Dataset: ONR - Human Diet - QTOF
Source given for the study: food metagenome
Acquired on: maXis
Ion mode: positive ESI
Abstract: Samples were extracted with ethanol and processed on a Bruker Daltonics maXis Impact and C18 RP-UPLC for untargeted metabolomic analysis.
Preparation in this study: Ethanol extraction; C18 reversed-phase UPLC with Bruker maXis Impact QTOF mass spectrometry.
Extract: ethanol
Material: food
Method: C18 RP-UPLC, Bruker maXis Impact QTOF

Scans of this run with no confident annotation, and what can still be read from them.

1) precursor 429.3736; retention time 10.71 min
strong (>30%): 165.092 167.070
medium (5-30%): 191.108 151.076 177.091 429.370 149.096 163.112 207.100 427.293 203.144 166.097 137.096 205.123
Best ion formula, uncertain: C29H49O2+.
Ranked candidates: Cc1c(C)c2c(c(C)c1O)C=CC(C)(CCCC(C)CCCC(C)CCCC(C)C)O2 as [M+H]+: 0.30; Tocopherylquinone, CC1=C(C)C(=O)C(CCC(C)(O)CCCC(C)CCCC(C)CCCC(C)C)=C(C)C1=O as [M+H-H2O]+: 0.07; other: 0.63
Peak assignments: 137.096 C9H13O+; 149.096 C10H13O+; 151.076 C9H11O2+; 163.112 C11H15O+; 165.092 C10H13O2+; 177.091 C11H13O2+; 191.108 C12H15O2+; 203.144 C14H19O+; 205.123 C13H17O2+; 429.370 C29H49O2+ (precursor)

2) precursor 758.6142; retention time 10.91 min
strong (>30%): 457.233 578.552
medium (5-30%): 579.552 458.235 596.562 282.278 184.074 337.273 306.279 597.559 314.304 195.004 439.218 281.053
Best ion formula, uncertain: C43H84NO9+. Some main peaks are unassigned, so the spectrum may be mixed.

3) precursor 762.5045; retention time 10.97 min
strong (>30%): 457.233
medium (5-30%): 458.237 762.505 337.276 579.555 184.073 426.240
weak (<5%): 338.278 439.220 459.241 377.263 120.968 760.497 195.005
Ion C41H74NNaO8P+, likely [M+Na]+ of C41H74NO8P; structure open.
Ranked candidates for C41H74NO8P [M+Na]+: LNAPE 18:2/N-18:2, CCCCCC=CCC=CCCCCCCCC(=O)NCCOP(=O)(O)OCC(O)COC(=O)CCCCCCCC=CCC=CCCCCC: 0.30; other: 0.70
Peak assignments: 457.233 C21H39NaO7P+; 762.505 C41H74NNaO8P+ (precursor)

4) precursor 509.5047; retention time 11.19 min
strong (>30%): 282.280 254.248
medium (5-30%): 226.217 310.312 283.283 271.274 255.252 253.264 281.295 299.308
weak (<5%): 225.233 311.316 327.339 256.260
Tentatively N-[2-(tetradecanoylamino)ethyl]hexadecanamide, CCCCCCCCCCCCCCCC(=O)NCCNC(=O)CCCCCCCCCCCCC or a related isomer (C32H64N2O2, [M+H]+).
Ranked candidates for C32H64N2O2 [M+H]+: N-[2-(tetradecanoylamino)ethyl]hexadecanamide, CCCCCCCCCCCCCCCC(=O)NCCNC(=O)CCCCCCCCCCCCC: 0.50; other: 0.50
Peak assignments: 225.233 C14H29N2+; 226.217 C14H28NO+; 253.264 C16H33N2+; 254.248 C16H32NO+; 271.274 C16H35N2O+; 281.295 C18H37N2+; 282.280 C18H36NO+

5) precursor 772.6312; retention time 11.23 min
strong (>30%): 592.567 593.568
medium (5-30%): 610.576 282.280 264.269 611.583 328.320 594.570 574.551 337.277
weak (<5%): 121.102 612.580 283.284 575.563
Ion C44H86NO9+, likely [M+H]+ of C44H85NO9; structure open. Class: Sphingolipids.
Peak assignments: 264.269 C18H34N+; 282.280 C18H36NO+; 328.320 C20H42NO2+; 592.567 C38H74NO3+; 610.576 C38H76NO4+

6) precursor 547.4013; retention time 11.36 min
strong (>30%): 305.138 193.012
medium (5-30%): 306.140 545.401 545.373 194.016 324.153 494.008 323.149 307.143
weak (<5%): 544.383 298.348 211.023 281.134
Ion C33H55O6+, likely [M+H]+ of C33H54O6; structure open.
Ranked candidates for C33H54O6 [M+H]+: Tris(2-ethylhexyl)trimellitate, CCCCC(CC)COC(=O)c1ccc(C(=O)OCC(CC)CCCC)c(C(=O)OCC(CC)CCCC)c1: 0.27; trioctyl benzene-1,2,4-tricarboxylate, CCCCCCCCOC(=O)c1ccc(C(=O)OCCCCCCCC)c(C(=O)OCCCCCCCC)c1: 0.19; tris(6-methylheptyl) benzene-1,2,4-tricarboxylate, CC(C)CCCCCOC(=O)c1ccc(C(=O)OCCCCCC(C)C)c(C(=O)OCCCCCC(C)C)c1: 0.05; trioctan-2-yl benzene-1,2,4-tricarboxylate, CCCCCCC(C)OC(=O)c1ccc(C(=O)OC(C)CCCCCC)c(C(=O)OC(C)CCCCCC)c1: 0.04; other: 0.45
Peak assignments: 193.012 C9H5O5+; 211.023 C9H7O6+; 305.138 C17H21O5+; 323.149 C17H23O6+

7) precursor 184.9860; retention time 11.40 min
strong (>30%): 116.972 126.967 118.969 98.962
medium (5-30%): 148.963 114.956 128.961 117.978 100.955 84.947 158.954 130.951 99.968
Reads as inorganic or metal-containing ion.

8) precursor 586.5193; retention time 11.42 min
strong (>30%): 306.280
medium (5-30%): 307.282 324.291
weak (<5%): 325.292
Ion C38H68NO3+, likely [M+H]+ of C38H67NO3; structure open. Class: Fatty Acyls.
Ranked candidates for C38H67NO3 [M+H]+: CCCCCC=CCC=CCCCCCCCC(=O)NCCOC(=O)CCCCCCCC=CCC=CCCCCC (in silico): 0.17; CCCCCC=CCC=CCCCCCCCC(=O)N(CCO)C(=O)CCCCCCCC=CCC=CCCCCC: 0.14; other: 0.69
Peak assignments: 306.280 C20H36NO+; 324.291 C20H38NO2+

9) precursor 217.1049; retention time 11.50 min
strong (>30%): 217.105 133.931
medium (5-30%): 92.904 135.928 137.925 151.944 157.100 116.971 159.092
Reads as inorganic or metal-containing ion.

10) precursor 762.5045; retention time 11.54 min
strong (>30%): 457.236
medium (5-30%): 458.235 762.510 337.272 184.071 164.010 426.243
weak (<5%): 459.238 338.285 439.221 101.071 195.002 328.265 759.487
Ion C41H74NNaO8P+, likely [M+Na]+ of C41H74NO8P; structure open.
Ranked candidates for C41H74NO8P [M+Na]+: LNAPE 18:2/N-18:2, CCCCCC=CCC=CCCCCCCCC(=O)NCCOP(=O)(O)OCC(O)COC(=O)CCCCCCCC=CCC=CCCCCC: 0.30; other: 0.70
Peak assignments: 337.272 C19H38NaO3+; 338.285 C24H36N+; 457.236 C23H38O7P+; 762.510 C41H74NNaO8P+ (precursor)

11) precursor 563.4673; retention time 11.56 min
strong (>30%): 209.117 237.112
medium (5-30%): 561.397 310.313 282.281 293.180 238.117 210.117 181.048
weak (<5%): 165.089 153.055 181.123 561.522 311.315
Best ion formula, uncertain: C35H63O5+. This ion alone may not settle the call.
Peak assignments: 153.055 C8H9O3+; 181.123 C11H17O2+; 209.117 C12H17O3+; 237.112 C13H17O4+

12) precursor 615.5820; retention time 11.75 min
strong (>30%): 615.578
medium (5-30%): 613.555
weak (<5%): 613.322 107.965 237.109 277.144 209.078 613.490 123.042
Composition C38H76N2NaO2+; not identified further. This ion alone may not settle the call.

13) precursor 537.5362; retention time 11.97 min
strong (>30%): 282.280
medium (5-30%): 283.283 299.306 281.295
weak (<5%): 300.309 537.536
Tentatively N-[2-(hexadecanoylamino)ethyl]hexadecanamide, CCCCCCCCCCCCCCCC(=O)NCCNC(=O)CCCCCCCCCCCCCCC or a related isomer (C34H68N2O2, [M+H]+). Class: Fatty Acyls.
Ranked candidates for C34H68N2O2 [M+H]+: N-[2-(hexadecanoylamino)ethyl]hexadecanamide, CCCCCCCCCCCCCCCC(=O)NCCNC(=O)CCCCCCCCCCCCCCC: 0.68; other: 0.32
Peak assignments: 281.295 C18H37N2+; 282.280 C18H36NO+; 299.306 C18H39N2O+; 537.536 C34H69N2O2+ (precursor)

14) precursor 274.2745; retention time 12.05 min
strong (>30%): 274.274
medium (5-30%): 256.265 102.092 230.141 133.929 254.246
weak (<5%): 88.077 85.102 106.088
Tentatively Lauryldiethanolamine, CCCCCCCCCCCCN(CCO)CCO or a related isomer (C16H35NO2, [M+H]+).
Ranked candidates: Lauryldiethanolamine, CCCCCCCCCCCCN(CCO)CCO as [M+H]+: 0.49; Palmitic acid, CCCCCCCCCCCCCCCC(=O)O as [M+NH4]+: 0.23; Methyl pentadecanoate, CCCCCCCCCCCCCCC(=O)OC as [M+NH4]+: 0.03; other: 0.25
Peak assignments: 85.102 C6H13+; 102.092 C5H12NO+; 256.265 C16H34NO+; 274.274 C16H36NO2+ (precursor)

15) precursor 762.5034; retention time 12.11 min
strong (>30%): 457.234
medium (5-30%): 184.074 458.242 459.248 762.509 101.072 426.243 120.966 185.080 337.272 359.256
Ion C41H74NNaO8P+, likely [M+Na]+ of C41H74NO8P; structure open.
Ranked candidates for C41H74NO8P [M+Na]+: LNAPE 18:2/N-18:2, CCCCCC=CCC=CCCCCCCCC(=O)NCCOP(=O)(O)OCC(O)COC(=O)CCCCCCCC=CCC=CCCCCC: 0.30; other: 0.70
Peak assignments: 337.272 C19H38NaO3+; 359.256 C21H36NaO3+; 458.242 C24H38NNaO4P+; 459.248 C21H41NaO7P+; 762.509 C41H74NNaO8P+ (precursor)

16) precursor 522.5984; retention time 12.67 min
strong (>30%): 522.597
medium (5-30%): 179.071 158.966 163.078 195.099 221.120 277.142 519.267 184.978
Best ion formula, uncertain: C36H76N+.

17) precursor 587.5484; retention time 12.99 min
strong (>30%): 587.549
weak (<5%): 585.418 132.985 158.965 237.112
Composition C36H72N2NaO2+; not identified further. This ion alone may not settle the call.

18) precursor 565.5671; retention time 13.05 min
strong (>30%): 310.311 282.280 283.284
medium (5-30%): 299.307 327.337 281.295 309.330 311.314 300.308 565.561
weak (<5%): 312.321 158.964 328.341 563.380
Best ion formula, uncertain: C36H73N2O2+. This spectrum alone may not be enough to confirm it.
Ranked candidates for C36H72N2O2 [M+H]+: N-[2-(hexadecanoylamino)ethyl]octadecanamide, CCCCCCCCCCCCCCCCCC(=O)NCCNC(=O)CCCCCCCCCCCCCCC: 0.11; CCCCCCCCCCCCCCCC(=O)NCCN(CC)C(=O)CCCCCCCCCCCCCCC (in silico): 0.05; other: 0.84
Peak assignments: 281.295 C18H37N2+; 282.280 C18H36NO+; 299.307 C18H39N2O+; 310.311 C20H40NO+; 327.337 C20H43N2O+; 565.561 C36H73N2O2+ (precursor)

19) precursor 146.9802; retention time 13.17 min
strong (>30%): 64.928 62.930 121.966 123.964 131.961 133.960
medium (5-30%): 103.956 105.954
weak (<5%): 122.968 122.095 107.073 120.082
Reads as inorganic or metal-containing ion.

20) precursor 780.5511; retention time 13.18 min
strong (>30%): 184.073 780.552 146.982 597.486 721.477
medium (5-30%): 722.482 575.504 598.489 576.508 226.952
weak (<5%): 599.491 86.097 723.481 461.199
Best ion formula, uncertain: C42H80NNaO8P+.
Peak assignments: 86.097 C5H12N+; 146.982 C2H5NaO4P+; 721.477 C39H71NaO8P+; 780.552 C42H80NNaO8P+ (precursor)

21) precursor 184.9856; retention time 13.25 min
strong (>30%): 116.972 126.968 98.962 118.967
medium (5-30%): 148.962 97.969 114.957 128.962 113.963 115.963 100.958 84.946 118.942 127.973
Reads as inorganic or metal-containing ion.

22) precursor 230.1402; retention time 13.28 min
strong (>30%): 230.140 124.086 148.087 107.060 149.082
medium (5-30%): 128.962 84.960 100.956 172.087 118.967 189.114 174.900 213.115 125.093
Best ion formula, uncertain: C12H16N5+. A better scan would help confirm this.
Peak assignments: 107.060 C6H7N2+; 124.086 C6H10N3+; 148.087 C8H10N3+; 149.082 C7H9N4+; 172.087 C10H10N3+; 189.114 C10H13N4+; 230.140 C12H16N5+ (precursor)

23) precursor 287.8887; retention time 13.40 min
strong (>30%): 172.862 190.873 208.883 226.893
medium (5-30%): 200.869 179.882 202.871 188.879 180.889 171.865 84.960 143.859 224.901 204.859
Reads as inorganic or metal-containing ion.

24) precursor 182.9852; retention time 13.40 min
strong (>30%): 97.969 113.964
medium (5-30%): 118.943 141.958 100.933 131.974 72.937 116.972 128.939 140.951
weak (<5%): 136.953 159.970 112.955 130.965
Reads as inorganic or metal-containing ion.
